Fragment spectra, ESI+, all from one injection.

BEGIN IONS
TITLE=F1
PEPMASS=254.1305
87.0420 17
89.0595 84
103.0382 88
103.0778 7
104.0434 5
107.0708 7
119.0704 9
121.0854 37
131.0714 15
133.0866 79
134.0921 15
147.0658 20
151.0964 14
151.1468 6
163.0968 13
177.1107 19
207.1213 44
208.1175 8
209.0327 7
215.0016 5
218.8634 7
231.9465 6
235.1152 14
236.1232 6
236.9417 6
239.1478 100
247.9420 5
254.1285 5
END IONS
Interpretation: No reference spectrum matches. No confident formula. RT 1.8 min.

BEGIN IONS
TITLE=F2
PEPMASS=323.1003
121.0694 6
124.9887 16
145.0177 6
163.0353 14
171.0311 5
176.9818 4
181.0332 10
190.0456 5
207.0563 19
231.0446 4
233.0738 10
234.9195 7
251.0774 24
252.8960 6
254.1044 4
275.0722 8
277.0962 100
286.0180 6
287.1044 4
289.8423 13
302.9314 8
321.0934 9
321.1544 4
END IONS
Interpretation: Ion formula probably C18H15N2O4+. A better scan would help confirm this. Confidence 0.69. RT 1.8 min.
Peak assignments: 277.0962: C17H13N2O2+ (loss of CH2O2)

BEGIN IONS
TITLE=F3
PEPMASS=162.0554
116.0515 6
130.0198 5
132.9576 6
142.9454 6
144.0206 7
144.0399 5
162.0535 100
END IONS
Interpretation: Ion formula probably C9H8NO2+. RT 0.7 min.

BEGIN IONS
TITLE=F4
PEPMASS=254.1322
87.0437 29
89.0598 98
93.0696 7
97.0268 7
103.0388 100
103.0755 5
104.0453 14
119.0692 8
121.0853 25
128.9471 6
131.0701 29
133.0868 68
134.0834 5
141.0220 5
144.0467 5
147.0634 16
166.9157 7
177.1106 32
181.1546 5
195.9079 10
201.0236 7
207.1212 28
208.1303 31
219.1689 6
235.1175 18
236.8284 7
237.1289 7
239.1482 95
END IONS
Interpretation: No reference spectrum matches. No confident formula. By mass alone: 121.0853 C5H13O3+, 119.0692 C5H11O3+, 93.0696 C7H9+. RT 1.8 min.

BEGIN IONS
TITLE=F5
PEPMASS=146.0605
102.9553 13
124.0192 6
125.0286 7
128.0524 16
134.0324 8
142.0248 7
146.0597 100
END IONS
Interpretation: Ion formula probably C9H8NO+. RT 0.9 min.

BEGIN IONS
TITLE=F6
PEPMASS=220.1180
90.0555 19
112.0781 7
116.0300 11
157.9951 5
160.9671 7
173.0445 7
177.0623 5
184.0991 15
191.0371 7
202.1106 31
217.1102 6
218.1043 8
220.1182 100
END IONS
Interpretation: The ion is C9H18NO5+. RT 0.9 min.

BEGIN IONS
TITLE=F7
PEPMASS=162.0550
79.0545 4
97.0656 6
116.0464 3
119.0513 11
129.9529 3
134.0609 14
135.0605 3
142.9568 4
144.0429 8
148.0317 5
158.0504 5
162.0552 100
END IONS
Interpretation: The ion is C9H8NO2+. RT 0.6 min.

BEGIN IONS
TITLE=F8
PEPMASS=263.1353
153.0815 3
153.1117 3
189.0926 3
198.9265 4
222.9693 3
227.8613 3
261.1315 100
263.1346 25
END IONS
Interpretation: Ion formula probably C12H20N2NaO3+. This ion alone may not settle the call. RT 1.8 min.

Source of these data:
Organism or sample type: Homo sapiens
MS platform: maXis impact HD
Study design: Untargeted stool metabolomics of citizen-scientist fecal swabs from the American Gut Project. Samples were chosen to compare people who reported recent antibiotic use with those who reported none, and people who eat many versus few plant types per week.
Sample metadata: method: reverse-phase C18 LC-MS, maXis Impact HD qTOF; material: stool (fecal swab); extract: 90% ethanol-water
Project: American Gut Phase 1 - Metabolomics
Tags: human, stool, fecal, metabolome
